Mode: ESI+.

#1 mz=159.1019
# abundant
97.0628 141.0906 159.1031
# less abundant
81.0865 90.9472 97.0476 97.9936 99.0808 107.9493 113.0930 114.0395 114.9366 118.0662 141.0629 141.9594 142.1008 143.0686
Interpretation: Ion C8H15O3+, likely [M+H]+ of C8H14O3; structure open. Elutes at 1.6 min.

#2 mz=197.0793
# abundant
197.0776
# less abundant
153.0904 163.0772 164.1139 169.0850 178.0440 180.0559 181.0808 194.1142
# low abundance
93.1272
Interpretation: Best ion formula, uncertain: C8H14NaO4+. A better scan would help confirm this. Elutes at 0.8 min.

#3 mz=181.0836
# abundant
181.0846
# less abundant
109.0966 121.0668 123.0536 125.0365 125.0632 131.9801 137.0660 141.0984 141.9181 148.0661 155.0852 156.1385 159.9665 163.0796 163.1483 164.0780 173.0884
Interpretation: Best ion formula, uncertain: C8H14NaO3+. Another ion of the same compound would help confirm this. Elutes at 1.6 min.

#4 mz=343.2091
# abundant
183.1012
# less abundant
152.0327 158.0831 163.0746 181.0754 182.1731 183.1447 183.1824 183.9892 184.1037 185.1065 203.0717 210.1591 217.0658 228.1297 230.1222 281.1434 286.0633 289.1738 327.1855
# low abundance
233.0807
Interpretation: Composition C16H32NaO6+; not identified further. A better scan would help confirm this. Estimated probability 0.95. Elutes at 1.3 min.

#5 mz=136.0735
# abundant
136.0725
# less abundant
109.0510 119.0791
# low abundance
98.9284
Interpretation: Best ion formula, uncertain: C6H11NNaO+. A better scan would help confirm this. Elutes at 1.3 min.

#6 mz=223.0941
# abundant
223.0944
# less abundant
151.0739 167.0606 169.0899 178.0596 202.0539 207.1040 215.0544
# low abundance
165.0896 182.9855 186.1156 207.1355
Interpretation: Best ion formula, uncertain: C10H16NaO4+. A better scan would help confirm this. Elutes at 1.9 min.

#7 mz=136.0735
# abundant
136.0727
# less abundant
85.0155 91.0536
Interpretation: Best ion formula, uncertain: C6H11NNaO+. A better scan would help confirm this. Elutes at 1.4 min.

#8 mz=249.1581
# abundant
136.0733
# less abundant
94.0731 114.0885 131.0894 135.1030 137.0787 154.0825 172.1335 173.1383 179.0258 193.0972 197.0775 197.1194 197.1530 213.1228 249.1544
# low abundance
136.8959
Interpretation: Composition C12H22N2NaO2+; not identified further. A better scan would help confirm this. Estimated probability 0.98. Elutes at 1.4 min.
Peak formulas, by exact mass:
  193.0972 = C8H14N2NaO2+ (C4H8 lost)
  172.1335 = C9H18NO2+ (C3H4NNa lost)
  154.0825 = C6H13NNaO2+ (C6H9N lost)
  136.0733 = C6H11NNaO+ (C6H11NO lost)

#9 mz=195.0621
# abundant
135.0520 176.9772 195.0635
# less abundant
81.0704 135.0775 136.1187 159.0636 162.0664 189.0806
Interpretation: Best ion formula, uncertain: C8H12NaO4+. A better scan would help confirm this. Elutes at 1.6 min.

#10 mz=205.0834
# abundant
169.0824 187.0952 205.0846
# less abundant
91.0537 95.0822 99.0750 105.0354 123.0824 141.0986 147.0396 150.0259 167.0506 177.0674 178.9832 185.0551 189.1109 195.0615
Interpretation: Best ion formula, uncertain: C10H14NaO3+. Another ion of the same compound would help confirm this. Some main peaks are unassigned, so the spectrum may be mixed. Elutes at 1.8 min.

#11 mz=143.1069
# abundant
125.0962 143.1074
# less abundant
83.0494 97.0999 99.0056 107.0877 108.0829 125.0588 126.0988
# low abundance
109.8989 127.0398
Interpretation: Composition C8H15O2+; not identified further. A better scan would help confirm this. Estimated probability 0.97. Elutes at 1.3 min.
Peak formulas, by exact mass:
  143.1074 = C8H15O2+ precursor
  125.0962 = C8H13O+ (H2O lost)
  97.0999 = C7H13+ (CH2O2 lost)
  83.0494 = C5H7O+ (C3H8O lost)
Candidates, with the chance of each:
  3-Hydroxyoctanoic acid, CCCCCC(O)CC(=O)O as [M+H-H2O]+ (0.26)
  gamma-Octanolactone, CCCCC1CCC(=O)O1 as [M+H]+ (0.11)
  CCCC1CCCC(=O)O1 as [M+H]+ (0.08)
  none of these (0.55)

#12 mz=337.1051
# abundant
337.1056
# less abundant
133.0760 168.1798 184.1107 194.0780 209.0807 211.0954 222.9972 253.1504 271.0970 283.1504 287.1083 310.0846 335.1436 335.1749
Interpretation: Best ion formula, uncertain: C18H18NaO5+. Another ion of the same compound would help confirm this. Elutes at 0.9 min.

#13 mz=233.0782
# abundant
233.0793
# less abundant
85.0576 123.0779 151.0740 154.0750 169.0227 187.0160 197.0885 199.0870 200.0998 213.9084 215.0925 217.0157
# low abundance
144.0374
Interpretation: Best ion formula, uncertain: C11H14NaO4+. A better scan would help confirm this. Elutes at 1.3 min.

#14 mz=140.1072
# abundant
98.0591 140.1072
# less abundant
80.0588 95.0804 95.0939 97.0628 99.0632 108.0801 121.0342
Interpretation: Best ion formula, uncertain: C8H14NO+. Elutes at 1.8 min.

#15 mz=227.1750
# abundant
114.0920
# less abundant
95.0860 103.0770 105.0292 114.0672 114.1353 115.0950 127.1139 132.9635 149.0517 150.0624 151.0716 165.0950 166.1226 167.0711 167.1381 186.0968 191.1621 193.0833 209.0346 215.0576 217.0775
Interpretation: Best ion formula, uncertain: C12H23N2O2+. Estimated probability 0.54. Elutes at 1.4 min.
Peak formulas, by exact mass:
  166.1226 = C10H16NO+ (C2H7NO lost)
  114.0920 = C6H12NO+ (C6H11NO lost)
  103.0770 = C5H11O2+ (C7H12N2 lost)
  95.0860 = C7H11+ (C5H12N2O2 lost)

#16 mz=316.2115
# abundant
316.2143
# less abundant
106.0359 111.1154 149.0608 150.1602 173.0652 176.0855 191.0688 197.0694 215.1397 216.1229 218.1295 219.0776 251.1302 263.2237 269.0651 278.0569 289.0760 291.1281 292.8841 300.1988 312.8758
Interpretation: Best ion formula, uncertain: C16H30NO5+. A better scan would help confirm this. Elutes at 1.8 min.

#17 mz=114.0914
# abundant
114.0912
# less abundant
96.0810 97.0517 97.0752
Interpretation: Ion C6H12NO+, likely [M+H]+ of C6H11NO; structure open. Elutes at 1.1 min.

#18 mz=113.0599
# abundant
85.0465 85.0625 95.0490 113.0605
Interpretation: Ion C6H9O2+, likely [M+H]+ of C6H8O2; structure open. Elutes at 1.2 min.

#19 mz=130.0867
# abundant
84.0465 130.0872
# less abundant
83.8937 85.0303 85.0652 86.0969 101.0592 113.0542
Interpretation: Best ion formula, uncertain: C6H12NO2+. Elutes at 0.9 min.

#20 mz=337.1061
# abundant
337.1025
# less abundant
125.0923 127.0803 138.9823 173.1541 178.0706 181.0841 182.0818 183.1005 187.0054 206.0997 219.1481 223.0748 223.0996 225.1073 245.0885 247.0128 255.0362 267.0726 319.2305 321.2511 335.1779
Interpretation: Composition C18H18NaO5+; not identified further. Another ion of the same compound would help confirm this. Elutes at 1.6 min.

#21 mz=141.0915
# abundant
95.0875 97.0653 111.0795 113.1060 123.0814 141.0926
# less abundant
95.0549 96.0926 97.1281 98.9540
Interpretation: Best ion formula, uncertain: C8H13O2+. Estimated probability 0.88. Elutes at 1.7 min.
Peak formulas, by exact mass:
  141.0926 = C8H13O2+ precursor
  123.0814 = C8H11O+ (H2O lost)
  111.0795 = C7H11O+ (CH2O lost)
  97.0653 = C6H9O+ (C2H4O lost)
  95.0875 = C7H11+ (CH2O2 lost)
Candidates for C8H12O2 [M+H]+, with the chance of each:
  7a-methyl-2,3,3a,4-tetrahydrofuro[2,3-b]pyran, CC12OC=CCC1CCO2 (0.16)
  6,6-dimethyl-2,3-dihydropyran-3-carbaldehyde, CC1(C)C=CC(C=O)CO1 (0.09)
  5-oxooct-6-enal, CC=CC(=O)CCCC=O (0.05)
  none of these (0.70)

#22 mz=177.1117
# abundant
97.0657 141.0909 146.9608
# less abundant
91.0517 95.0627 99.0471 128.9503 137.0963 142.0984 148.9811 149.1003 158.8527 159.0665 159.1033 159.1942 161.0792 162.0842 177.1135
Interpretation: Best ion formula, uncertain: C8H17O4+. Elutes at 0.9 min.

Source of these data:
MS platform: maXis
Method: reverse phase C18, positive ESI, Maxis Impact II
Run type: blank
Study: Lululemon clothes study
